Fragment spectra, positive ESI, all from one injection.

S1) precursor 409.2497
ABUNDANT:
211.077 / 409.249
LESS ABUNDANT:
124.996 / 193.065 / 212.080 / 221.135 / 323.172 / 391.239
Best ion formula, uncertain: C25H33N2O3+. Elutes at 5.7 min.

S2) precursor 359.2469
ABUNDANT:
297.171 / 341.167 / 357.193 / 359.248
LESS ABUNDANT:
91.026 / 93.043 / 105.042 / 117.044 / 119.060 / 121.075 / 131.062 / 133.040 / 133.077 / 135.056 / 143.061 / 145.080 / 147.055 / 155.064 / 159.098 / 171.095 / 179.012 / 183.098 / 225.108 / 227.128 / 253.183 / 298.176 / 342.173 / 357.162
Fragments with one fitting formula: 143.061 C9H7N2+, 119.060 C7H7N2+. Elutes at 5.7 min.

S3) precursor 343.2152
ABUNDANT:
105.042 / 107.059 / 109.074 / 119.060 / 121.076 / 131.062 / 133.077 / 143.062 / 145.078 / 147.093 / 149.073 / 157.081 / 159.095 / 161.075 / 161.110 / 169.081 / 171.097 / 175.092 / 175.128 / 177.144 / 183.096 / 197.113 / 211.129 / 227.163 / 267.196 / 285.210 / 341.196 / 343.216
Fragments with one fitting formula: 119.060 C7H7N2+. Elutes at 5.7 min.

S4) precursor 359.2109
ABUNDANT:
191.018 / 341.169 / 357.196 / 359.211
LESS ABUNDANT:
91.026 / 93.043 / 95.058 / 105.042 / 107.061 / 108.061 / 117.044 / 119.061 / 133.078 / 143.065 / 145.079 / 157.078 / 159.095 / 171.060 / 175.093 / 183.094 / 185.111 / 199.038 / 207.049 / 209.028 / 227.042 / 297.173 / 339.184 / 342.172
Fragments with one fitting formula: 119.061 C7H7N2+, 107.061 C6H7N2+. Elutes at 5.7 min.

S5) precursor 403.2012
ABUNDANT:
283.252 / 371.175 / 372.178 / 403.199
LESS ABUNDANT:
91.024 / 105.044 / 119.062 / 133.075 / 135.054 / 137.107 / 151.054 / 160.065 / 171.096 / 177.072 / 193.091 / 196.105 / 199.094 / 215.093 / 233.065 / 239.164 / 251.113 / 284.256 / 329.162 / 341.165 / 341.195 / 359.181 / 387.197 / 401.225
Mass differences fit CH4O to 371.175. Fragments with one fitting formula: 137.107 C8H13N2+. Elutes at 5.8 min.

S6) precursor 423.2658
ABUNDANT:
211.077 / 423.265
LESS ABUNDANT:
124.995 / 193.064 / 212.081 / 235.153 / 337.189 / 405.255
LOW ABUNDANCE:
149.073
Best ion formula, uncertain: C26H35N2O3+. This scan alone may not settle the call. Elutes at 5.9 min.

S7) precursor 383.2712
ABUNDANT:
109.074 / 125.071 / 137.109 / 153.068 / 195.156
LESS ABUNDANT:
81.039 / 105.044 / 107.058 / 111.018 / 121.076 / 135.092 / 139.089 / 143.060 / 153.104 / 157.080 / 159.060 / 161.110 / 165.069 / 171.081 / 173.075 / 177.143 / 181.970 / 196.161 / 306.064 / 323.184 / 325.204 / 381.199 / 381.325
Fragments with one fitting formula: 143.060 C9H7N2+, 135.092 C8H11N2+, 125.071 C6H9N2O+, 105.044 C6H5N2+. Elutes at 5.9 min.

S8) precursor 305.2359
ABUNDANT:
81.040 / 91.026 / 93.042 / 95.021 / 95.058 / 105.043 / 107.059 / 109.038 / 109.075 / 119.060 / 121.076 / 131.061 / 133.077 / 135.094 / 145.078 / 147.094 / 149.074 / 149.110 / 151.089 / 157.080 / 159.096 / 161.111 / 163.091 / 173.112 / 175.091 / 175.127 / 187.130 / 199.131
Not annotated. Elutes at 6.0 min.

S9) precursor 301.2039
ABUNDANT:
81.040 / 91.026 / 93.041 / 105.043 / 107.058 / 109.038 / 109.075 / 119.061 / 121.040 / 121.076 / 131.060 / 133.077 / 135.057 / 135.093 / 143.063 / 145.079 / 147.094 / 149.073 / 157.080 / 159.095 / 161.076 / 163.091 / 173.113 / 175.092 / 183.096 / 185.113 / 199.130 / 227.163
Fragments with one fitting formula: 131.060 C8H7N2+, 119.061 C7H7N2+. Elutes at 6.1 min.

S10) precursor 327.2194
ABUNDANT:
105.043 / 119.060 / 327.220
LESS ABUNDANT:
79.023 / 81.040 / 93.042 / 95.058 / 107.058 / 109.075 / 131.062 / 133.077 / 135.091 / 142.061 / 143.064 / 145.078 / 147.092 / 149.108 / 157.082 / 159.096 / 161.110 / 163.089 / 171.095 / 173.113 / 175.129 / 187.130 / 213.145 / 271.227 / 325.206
Fragments with one fitting formula: 147.092 C9H11N2+, 135.091 C8H11N2+, 119.060 C7H7N2+. Elutes at 6.1 min.

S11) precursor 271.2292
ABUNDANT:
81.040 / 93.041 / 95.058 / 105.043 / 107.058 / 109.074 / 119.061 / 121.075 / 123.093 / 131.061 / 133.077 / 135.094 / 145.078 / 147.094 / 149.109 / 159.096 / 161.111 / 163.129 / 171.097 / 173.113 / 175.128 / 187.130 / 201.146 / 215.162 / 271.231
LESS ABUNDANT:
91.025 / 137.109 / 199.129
No annotation. Elutes at 6.1 min.

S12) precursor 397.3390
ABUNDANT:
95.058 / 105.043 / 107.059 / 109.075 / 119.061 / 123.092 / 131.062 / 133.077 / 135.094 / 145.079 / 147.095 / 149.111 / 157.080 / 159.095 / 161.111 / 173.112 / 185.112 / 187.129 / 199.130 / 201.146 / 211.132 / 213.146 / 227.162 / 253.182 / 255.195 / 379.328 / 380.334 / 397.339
Mass differences fit H2O to 379.328. Fragments with one fitting formula: 123.092 C7H11N2+, 119.061 C7H7N2+. Elutes at 6.2 min.

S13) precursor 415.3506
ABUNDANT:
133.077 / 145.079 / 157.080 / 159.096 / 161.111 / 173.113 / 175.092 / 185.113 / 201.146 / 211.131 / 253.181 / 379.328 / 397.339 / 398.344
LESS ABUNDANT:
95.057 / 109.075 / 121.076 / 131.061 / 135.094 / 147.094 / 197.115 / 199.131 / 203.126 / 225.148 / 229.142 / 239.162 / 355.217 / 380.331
Mass differences fit H2O to 397.339, 2 H2O to 379.328. Elutes at 6.2 min.

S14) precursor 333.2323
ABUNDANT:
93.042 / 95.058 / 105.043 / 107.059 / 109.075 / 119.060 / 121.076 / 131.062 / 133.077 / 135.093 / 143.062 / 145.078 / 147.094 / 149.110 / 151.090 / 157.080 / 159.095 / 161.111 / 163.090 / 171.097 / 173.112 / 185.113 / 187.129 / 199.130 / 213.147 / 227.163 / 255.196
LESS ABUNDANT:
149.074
Fragments with one fitting formula: 119.060 C7H7N2+. Elutes at 6.2 min.

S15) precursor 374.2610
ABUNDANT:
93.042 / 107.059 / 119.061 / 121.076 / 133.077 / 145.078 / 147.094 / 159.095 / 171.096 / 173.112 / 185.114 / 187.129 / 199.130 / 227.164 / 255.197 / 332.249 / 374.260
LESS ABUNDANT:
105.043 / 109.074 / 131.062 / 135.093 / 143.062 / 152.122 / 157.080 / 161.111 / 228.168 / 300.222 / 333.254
Mass differences fit C2H2O to 332.249. Fragments with one fitting formula: 119.061 C7H7N2+. Elutes at 6.3 min.

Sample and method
Species: Sarcophyton trocheliophorum
Instrument: maXis
Preparation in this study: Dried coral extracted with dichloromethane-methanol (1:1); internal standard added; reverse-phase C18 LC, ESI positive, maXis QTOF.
Sample metadata: method: C18 reverse phase, ESI positive, maXis; extract: dichloromethane-methanol (1:1); latitude and longitude as deposited: 7.08 N, 134.26 E; material: soft coral tissue, dried
Dataset: Sarcophyton coral samples from Palau
Tags: coral
